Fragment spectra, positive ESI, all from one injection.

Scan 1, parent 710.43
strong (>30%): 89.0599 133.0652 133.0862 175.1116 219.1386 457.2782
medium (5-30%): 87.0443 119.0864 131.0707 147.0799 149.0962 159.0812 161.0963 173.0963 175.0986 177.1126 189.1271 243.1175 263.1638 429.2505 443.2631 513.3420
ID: Fragments with one fitting formula: 149.0962 C10H13O+, 133.0862 C6H13O3+, 131.0707 C6H11O3+, 89.0599 C4H9O2+, 87.0443 C4H7O2+. Often a marker: 133.0862 (polyethylene glycol unit), 89.0599 (polyethylene glycol unit); isomers are possible. Elutes at 470 s.

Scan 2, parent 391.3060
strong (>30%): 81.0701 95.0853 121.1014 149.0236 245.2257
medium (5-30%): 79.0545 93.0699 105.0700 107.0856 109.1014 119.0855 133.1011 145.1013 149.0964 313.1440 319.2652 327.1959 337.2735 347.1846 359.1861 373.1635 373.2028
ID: Fragments with one fitting formula: 149.0964 C10H13O+, 145.1013 C11H13+, 133.1011 C10H13+, 121.1014 C9H13+, 119.0855 C9H11+, 109.1014 C8H13+, 107.0856 C8H11+, 105.0700 C8H9+, 95.0853 C7H11+, 93.0699 C7H9+, 81.0701 C6H9+, 79.0545 C6H7+. Elutes at 473 s.

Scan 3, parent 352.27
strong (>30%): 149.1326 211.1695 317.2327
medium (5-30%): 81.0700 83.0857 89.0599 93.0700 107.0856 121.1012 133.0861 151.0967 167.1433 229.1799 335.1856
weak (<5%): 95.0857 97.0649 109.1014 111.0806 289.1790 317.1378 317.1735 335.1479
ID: Fragments with one fitting formula: 151.0967 C6H15O4+, 149.1326 C11H17+, 133.0861 C6H13O3+, 121.1012 C9H13+, 107.0856 C8H11+, 93.0700 C7H9+, 89.0599 C4H9O2+, 83.0857 C6H11+, 81.0700 C6H9+. Often a marker: 89.0599 (polyethylene glycol unit); isomers are possible. Elutes at 475 s.

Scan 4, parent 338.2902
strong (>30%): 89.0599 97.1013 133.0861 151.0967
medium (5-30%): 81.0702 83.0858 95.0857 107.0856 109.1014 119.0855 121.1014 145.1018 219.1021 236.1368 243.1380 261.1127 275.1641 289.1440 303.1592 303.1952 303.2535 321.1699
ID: Fragments with one fitting formula: 151.0967 C6H15O4+, 133.0861 C6H13O3+, 121.1014 C9H13+, 119.0855 C9H11+, 109.1014 C8H13+, 107.0856 C8H11+, 97.1013 C7H13+, 95.0857 C7H11+, 89.0599 C4H9O2+, 83.0858 C6H11+, 81.0702 C6H9+. Often a marker: 133.0861 (polyethylene glycol unit), 89.0599 (polyethylene glycol unit); isomers are possible. Elutes at 477 s.

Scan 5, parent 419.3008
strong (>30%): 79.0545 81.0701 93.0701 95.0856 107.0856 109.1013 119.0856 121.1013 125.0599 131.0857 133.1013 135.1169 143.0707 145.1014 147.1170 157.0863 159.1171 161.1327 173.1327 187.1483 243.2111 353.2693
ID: Fragments with one fitting formula: 173.1327 C13H17+, 161.1327 C12H17+, 159.1171 C12H15+, 157.0863 C8H13O3+, 147.1170 C11H15+, 145.1014 C11H13+, 143.0707 C7H11O3+, 135.1169 C10H15+, 133.1013 C10H13+, 131.0857 C10H11+, 125.0599 C7H9O2+, 121.1013 C9H13+, 119.0856 C9H11+, 109.1013 C8H13+, 107.0856 C8H11+, 95.0856 C7H11+, 93.0701 C7H9+, 81.0701 C6H9+, 79.0545 C6H7+. Elutes at 478 s.

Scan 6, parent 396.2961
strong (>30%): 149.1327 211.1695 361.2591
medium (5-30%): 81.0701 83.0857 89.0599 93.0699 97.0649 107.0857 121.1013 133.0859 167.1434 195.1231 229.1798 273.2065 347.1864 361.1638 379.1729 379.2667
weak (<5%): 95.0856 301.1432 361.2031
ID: Fragments with one fitting formula: 167.1434 C11H19O+, 149.1327 C11H17+, 133.0859 C6H13O3+, 121.1013 C9H13+, 107.0857 C8H11+, 97.0649 C6H9O+, 93.0699 C7H9+, 89.0599 C4H9O2+, 83.0857 C6H11+, 81.0701 C6H9+. Often a marker: 89.0599 (polyethylene glycol unit); isomers are possible. Elutes at 481 s.

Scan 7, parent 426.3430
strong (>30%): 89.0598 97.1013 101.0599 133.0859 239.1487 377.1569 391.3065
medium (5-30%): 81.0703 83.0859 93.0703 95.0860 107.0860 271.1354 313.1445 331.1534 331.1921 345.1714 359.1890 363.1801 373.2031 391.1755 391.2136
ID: Fragments with one fitting formula: 133.0859 C6H13O3+, 107.0860 C8H11+, 101.0599 C5H9O2+, 97.1013 C7H13+, 95.0860 C7H11+, 93.0703 C7H9+, 89.0598 C4H9O2+, 83.0859 C6H11+, 81.0703 C6H9+. Often a marker: 133.0859 (polyethylene glycol unit), 89.0598 (polyethylene glycol unit); isomers are possible. Elutes at 488 s.

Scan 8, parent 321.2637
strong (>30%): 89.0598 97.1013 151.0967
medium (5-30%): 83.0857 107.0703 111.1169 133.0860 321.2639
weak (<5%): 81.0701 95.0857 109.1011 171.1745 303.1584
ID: Fragments with one fitting formula: 151.0967 C6H15O4+, 133.0860 C6H13O3+, 111.1169 C8H15+, 107.0703 C4H11O3+, 97.1013 C7H13+, 89.0598 C4H9O2+, 83.0857 C6H11+. Often a marker: 133.0860 (polyethylene glycol unit), 89.0598 (polyethylene glycol unit); isomers are possible. Elutes at 488 s.

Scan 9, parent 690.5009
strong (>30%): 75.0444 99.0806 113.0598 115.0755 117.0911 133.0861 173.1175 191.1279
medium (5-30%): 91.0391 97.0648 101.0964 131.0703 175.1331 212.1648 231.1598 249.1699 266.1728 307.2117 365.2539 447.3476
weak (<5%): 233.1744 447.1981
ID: Fragments with one fitting formula: 173.1175 C9H17O3+, 133.0861 C6H13O3+, 131.0703 C6H11O3+, 117.0911 C6H13O2+, 115.0755 C6H11O2+, 113.0598 C6H9O2+, 101.0964 C6H13O+, 99.0806 C6H11O+, 97.0648 C6H9O+, 91.0391 C3H7O3+, 75.0444 C3H7O2+. Often a marker: 133.0861 (polyethylene glycol unit); isomers are possible. Elutes at 495 s.

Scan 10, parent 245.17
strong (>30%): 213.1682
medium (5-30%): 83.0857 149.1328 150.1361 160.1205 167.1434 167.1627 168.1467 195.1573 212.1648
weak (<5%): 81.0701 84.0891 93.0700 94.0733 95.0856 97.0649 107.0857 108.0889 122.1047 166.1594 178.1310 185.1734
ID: Fragments with one fitting formula: 167.1434 C11H19O+, 83.0857 C6H11+. Elutes at 497 s.

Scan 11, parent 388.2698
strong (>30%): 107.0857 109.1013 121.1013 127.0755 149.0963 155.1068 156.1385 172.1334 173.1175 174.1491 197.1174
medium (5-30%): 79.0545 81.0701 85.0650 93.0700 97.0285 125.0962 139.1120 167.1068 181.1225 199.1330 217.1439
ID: Fragments with one fitting formula: 174.1491 C9H20NO2+, 173.1175 C9H17O3+, 172.1334 C9H18NO2+, 156.1385 C9H18NO+, 155.1068 C9H15O2+, 149.0963 C10H13O+, 139.1120 C9H15O+, 127.0755 C7H11O2+, 125.0962 C8H13O+, 121.1013 C9H13+, 109.1013 C8H13+, 107.0857 C8H11+, 97.0285 C5H5O2+, 93.0700 C7H9+, 85.0650 C5H9O+, 81.0701 C6H9+, 79.0545 C6H7+. Elutes at 497 s.

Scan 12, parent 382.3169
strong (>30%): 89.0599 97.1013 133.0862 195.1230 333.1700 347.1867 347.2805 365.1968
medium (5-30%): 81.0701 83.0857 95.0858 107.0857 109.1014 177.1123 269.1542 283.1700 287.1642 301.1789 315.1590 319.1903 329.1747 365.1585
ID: Fragments with one fitting formula: 133.0862 C6H13O3+, 109.1014 C8H13+, 107.0857 C8H11+, 97.1013 C7H13+, 95.0858 C7H11+, 89.0599 C4H9O2+, 83.0857 C6H11+, 81.0701 C6H9+. Often a marker: 133.0862 (polyethylene glycol unit), 89.0599 (polyethylene glycol unit); isomers are possible. Elutes at 500 s.

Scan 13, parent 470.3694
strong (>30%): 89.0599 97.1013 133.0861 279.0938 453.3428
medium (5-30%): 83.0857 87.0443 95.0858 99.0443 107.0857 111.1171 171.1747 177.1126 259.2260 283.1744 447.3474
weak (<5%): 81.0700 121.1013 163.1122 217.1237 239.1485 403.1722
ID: Fragments with one fitting formula: 171.1747 C11H23O+, 133.0861 C6H13O3+, 111.1171 C8H15+, 107.0857 C8H11+, 99.0443 C5H7O2+, 97.1013 C7H13+, 95.0858 C7H11+, 89.0599 C4H9O2+, 87.0443 C4H7O2+, 83.0857 C6H11+. Often a marker: 133.0861 (polyethylene glycol unit), 89.0599 (polyethylene glycol unit); isomers are possible. Elutes at 502 s.

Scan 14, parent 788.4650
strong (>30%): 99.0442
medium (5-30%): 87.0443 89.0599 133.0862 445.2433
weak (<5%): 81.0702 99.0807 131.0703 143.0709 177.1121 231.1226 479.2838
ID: Fragments with one fitting formula: 133.0862 C6H13O3+, 99.0442 C5H7O2+, 89.0599 C4H9O2+, 87.0443 C4H7O2+. Often a marker: 133.0862 (polyethylene glycol unit), 89.0599 (polyethylene glycol unit); isomers are possible. Elutes at 506 s.

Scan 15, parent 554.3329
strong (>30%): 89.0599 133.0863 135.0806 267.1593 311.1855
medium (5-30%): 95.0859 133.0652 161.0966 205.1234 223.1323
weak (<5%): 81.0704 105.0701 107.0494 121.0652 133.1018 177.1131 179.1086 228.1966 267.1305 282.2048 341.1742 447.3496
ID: Fragments with one fitting formula: 135.0806 C9H11O+, 133.0863 C6H13O3+, 95.0859 C7H11+, 89.0599 C4H9O2+. Often a marker: 133.0863 (polyethylene glycol unit), 89.0599 (polyethylene glycol unit); isomers are possible. Elutes at 512 s.

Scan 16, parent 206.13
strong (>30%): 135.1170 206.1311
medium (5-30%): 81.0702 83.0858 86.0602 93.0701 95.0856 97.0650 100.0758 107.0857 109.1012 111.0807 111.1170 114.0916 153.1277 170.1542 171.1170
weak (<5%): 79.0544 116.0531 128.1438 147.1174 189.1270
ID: Fragments with one fitting formula: 170.1542 C10H20NO+, 153.1277 C10H17O+, 147.1174 C11H15+, 135.1170 C10H15+, 128.1438 C8H18N+, 114.0916 C6H12NO+, 111.1170 C8H15+, 111.0807 C7H11O+, 109.1012 C8H13+, 107.0857 C8H11+, 100.0758 C5H10NO+, 97.0650 C6H9O+, 95.0856 C7H11+, 93.0701 C7H9+, 86.0602 C4H8NO+, 83.0858 C6H11+, 81.0702 C6H9+, 79.0544 C6H7+. Elutes at 514 s.

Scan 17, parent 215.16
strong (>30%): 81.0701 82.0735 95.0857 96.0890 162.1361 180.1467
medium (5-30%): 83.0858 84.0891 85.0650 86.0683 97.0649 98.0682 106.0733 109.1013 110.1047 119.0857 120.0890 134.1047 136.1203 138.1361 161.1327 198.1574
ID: Unassigned. Elutes at 514 s.

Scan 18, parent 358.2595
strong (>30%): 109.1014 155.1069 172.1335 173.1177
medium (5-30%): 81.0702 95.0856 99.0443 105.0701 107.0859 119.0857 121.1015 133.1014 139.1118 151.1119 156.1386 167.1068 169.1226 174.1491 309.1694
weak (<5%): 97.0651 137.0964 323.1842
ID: Fragments with one fitting formula: 174.1491 C9H20NO2+, 173.1177 C9H17O3+, 172.1335 C9H18NO2+, 169.1226 C10H17O2+, 156.1386 C9H18NO+, 155.1069 C9H15O2+, 151.1119 C10H15O+, 139.1118 C9H15O+, 133.1014 C10H13+, 121.1015 C9H13+, 119.0857 C9H11+, 109.1014 C8H13+, 107.0859 C8H11+, 105.0701 C8H9+, 99.0443 C5H7O2+, 95.0856 C7H11+, 81.0702 C6H9+. Elutes at 515 s.

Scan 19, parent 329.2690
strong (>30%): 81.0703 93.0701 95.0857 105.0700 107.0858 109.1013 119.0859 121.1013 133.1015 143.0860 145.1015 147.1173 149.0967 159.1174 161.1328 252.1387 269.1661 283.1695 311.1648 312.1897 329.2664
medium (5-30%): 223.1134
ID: Fragments with one fitting formula: 121.1013 C9H13+, 119.0859 C9H11+, 109.1013 C8H13+, 107.0858 C8H11+, 105.0700 C8H9+, 95.0857 C7H11+, 93.0701 C7H9+, 81.0703 C6H9+. Elutes at 519 s.

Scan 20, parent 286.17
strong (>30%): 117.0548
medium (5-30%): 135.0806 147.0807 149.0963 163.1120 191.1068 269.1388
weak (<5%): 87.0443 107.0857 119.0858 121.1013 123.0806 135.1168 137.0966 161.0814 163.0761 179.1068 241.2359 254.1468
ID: Fragments with one fitting formula: 163.1120 C11H15O+, 149.0963 C10H13O+, 135.0806 C9H11O+. Elutes at 521 s.

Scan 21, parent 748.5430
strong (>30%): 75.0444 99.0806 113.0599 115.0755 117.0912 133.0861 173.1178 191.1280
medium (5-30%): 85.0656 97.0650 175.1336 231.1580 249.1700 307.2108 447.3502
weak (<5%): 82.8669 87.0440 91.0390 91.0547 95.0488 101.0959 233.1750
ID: Fragments with one fitting formula: 173.1178 C9H17O3+, 133.0861 C6H13O3+, 117.0912 C6H13O2+, 115.0755 C6H11O2+, 113.0599 C6H9O2+, 99.0806 C6H11O+, 97.0650 C6H9O+, 75.0444 C3H7O2+. Often a marker: 133.0861 (polyethylene glycol unit); isomers are possible. Elutes at 525 s.

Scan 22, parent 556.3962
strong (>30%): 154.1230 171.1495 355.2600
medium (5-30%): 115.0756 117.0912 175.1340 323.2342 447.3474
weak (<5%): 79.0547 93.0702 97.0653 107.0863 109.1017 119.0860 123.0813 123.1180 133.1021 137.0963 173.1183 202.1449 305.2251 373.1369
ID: Fragments with one fitting formula: 171.1495 C9H19N2O+, 154.1230 C9H16NO+, 117.0912 C6H13O2+, 115.0756 C6H11O2+. Elutes at 525 s.

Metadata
Source given for the study: environmental samples
Mass spectrometer: Q Exactive
Study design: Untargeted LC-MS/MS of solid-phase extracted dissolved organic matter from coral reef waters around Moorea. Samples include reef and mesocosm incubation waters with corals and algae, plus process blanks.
Extract: solid-phase extraction (PPL)
Material: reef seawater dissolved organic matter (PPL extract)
Setting: coral reef, Moorea
Title: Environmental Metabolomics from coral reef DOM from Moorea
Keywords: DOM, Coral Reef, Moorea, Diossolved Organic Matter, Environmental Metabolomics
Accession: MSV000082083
